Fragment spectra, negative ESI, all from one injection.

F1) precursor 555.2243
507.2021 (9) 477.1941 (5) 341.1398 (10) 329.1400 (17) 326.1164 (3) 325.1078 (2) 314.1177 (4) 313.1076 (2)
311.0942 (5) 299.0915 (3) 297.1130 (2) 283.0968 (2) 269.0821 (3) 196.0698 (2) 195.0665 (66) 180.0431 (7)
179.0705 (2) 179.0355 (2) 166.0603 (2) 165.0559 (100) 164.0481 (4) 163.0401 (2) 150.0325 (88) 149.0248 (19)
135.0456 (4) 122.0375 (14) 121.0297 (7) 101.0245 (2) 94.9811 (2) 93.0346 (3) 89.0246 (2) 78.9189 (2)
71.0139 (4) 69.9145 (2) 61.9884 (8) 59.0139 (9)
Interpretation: [M-H]- of C30H36O10; a weak lead is COc1cc(CC2COC(c3ccc(OC(CO)C(O)c4ccc(O)c(OC)c4)c(OC)c3)C2CO)ccc1O or something close to it. (p = 0.50). Energy setting: 27.5.
Possible structures for C30H36O10 [M-H]- (probability): COc1cc(CC2COC(c3ccc(OC(CO)C(O)c4ccc(O)c(OC)c4)c(OC)c3)C2CO)ccc1O, p=0.19 | COc1cc(C(O)C(CO)Oc2ccc(CC3COC(c4ccc(O)c(OC)c4)C3CO)cc2OC)ccc1O, p=0.03 | not listed, p=0.78
Peaks: 59.0139 C2H3O2- | 121.0297 C7H5O2- | 122.0375 C7H6O2-• | 149.0248 C8H5O3- | 150.0325 C8H6O3-• | 165.0559 C9H9O3- | 195.0665 C10H11O4- | 311.0942 C18H15O5- | 329.1400 C19H21O5- | 341.1398 C20H21O5- | 477.1941 C28H29O7- (C2H6O3 lost) | 507.2021 C29H31O8- (CH4O2 lost)

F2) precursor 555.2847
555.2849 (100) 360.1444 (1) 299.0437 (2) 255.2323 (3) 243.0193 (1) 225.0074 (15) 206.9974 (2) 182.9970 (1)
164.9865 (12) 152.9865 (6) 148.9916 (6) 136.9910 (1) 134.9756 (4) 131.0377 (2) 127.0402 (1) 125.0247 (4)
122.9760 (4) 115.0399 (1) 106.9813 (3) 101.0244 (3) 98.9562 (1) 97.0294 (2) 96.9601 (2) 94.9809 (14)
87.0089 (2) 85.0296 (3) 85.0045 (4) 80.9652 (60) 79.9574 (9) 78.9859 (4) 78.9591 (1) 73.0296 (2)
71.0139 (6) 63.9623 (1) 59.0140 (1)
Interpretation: A weak lead: SQMG 16:0, C25H48O11S, [M-H]-. (p = 0.62). Energy setting: 27.5.
Peaks: 71.0139 C3H3O2- | 78.9859 CH3O2S- | 80.9652 HO3S- | 85.0296 C4H5O2- | 94.9809 CH3O3S- | 101.0244 C4H5O3- | 106.9813 C2H3O3S- | 122.9760 C2H3O4S- | 125.0247 C6H5O3- | 134.9756 C3H3O4S- | 148.9916 C4H5O4S- | 152.9865 C3H5O5S- | 164.9865 C4H5O5S- | 225.0074 C6H9O7S- | 255.2323 C16H31O2- | 299.0437 C9H15O9S- | 555.2849 C25H47O11S- precursor

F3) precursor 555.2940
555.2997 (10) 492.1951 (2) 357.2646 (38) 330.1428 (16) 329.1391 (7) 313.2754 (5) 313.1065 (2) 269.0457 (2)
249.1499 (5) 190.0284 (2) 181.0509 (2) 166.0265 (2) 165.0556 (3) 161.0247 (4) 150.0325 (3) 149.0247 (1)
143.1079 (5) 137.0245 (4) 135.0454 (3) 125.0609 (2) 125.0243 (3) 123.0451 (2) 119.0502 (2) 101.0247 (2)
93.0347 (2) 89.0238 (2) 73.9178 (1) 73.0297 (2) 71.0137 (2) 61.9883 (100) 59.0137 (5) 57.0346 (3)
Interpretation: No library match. Ranked ion formulas (unconfirmed): C27H43N2O10-, score 0.10. Fragments with one fitting formula: 143.1079 C8H15O2-. Energy setting: 27.5.

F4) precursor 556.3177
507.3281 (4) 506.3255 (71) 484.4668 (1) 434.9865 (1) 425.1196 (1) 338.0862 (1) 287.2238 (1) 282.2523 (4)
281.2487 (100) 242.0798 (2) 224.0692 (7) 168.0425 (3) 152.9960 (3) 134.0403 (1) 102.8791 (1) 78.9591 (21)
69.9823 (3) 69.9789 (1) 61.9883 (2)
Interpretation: A weak lead: LPC 18:1, C26H52NO7P, [M+Cl]-. (p = 0.57). Energy setting: 27.5.
Peaks: 281.2487 C18H33O2-

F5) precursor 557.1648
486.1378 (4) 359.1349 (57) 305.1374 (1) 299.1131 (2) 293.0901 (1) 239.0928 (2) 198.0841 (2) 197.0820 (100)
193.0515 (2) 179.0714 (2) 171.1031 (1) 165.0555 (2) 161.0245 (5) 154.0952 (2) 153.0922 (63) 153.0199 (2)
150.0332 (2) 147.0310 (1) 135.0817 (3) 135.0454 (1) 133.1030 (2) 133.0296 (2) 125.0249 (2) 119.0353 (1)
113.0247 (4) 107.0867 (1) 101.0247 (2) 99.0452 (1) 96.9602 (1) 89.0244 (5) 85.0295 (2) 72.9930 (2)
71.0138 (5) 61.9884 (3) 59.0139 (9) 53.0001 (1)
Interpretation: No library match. Ranked ion formulas (unconfirmed): C23H29N2O14-, score 0.23. Fragments with one fitting formula: 59.0139 C2H3O2-. Energy setting: 27.5.

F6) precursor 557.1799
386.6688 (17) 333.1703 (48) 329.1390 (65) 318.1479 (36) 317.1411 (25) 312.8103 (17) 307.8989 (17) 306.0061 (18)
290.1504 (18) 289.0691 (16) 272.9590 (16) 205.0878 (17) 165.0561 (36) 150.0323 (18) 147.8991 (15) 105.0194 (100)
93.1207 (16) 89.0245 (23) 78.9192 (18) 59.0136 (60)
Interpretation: Tentative composition C26H34ClO11-. (p = 0.70). Energy setting: 27.5.
Peaks: 59.0136 C2H3O2- | 89.0245 C3H5O3- | 105.0194 C3H5O4- | 150.0323 C8H6O3-• | 165.0561 C9H9O3- | 205.0878 C12H13O3- | 289.0691 C9H18ClO8- | 317.1411 C18H21O5- | 318.1479 C18H22O5-• | 333.1703 C19H25O5-

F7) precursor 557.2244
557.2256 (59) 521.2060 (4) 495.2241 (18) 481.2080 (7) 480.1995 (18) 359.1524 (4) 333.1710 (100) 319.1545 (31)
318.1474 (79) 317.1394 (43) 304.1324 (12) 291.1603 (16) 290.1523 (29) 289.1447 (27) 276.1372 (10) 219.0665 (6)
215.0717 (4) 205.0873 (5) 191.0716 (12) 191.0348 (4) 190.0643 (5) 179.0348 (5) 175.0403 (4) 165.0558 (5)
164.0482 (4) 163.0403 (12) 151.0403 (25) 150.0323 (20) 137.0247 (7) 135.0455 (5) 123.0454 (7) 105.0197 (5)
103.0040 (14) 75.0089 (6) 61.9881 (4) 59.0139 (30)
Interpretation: C26H37O13-; most likely C26H38O13 as [M-H]-. No structure assigned. (p = 0.87). Energy setting: 27.5.
Peaks: 59.0139 C2H3O2- | 75.0089 C2H3O3- | 103.0040 C3H3O4- | 105.0197 C3H5O4- | 123.0454 C7H7O2- | 135.0455 C8H7O2- | 137.0247 C7H5O3- | 150.0323 C8H6O3-• | 151.0403 C8H7O3- | 163.0403 C9H7O3- | 165.0558 C9H9O3- | 179.0348 C9H7O4- | 191.0348 C10H7O4- | 191.0716 C11H11O3- | 205.0873 C12H13O3- | 215.0717 C13H11O3- | 219.0665 C12H11O4- | 276.1372 C16H20O4-• | 289.1447 C17H21O4- | 290.1523 C17H22O4-• | 291.1603 C17H23O4- | 304.1324 C17H20O5-• | 317.1394 C18H21O5- | 318.1474 C18H22O5-• | 319.1545 C18H23O5- | 333.1710 C19H25O5- | 480.1995 C24H32O10-• | 481.2080 C24H33O10- (C2H4O3 lost) | 495.2241 C25H35O10- (CH2O3 lost) | 521.2060 C26H33O11- (2 H2O lost) | 557.2256 C26H37O13- precursor

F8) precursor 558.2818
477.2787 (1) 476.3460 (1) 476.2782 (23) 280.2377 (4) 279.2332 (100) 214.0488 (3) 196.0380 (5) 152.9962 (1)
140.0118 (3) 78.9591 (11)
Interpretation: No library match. Ranked ion formulas (unconfirmed): C27H45NO9P-, score 0.46. Energy setting: 27.5.

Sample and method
Organism listed for the study: Clematis chinensis
Acquired on: Q Exactive
Study: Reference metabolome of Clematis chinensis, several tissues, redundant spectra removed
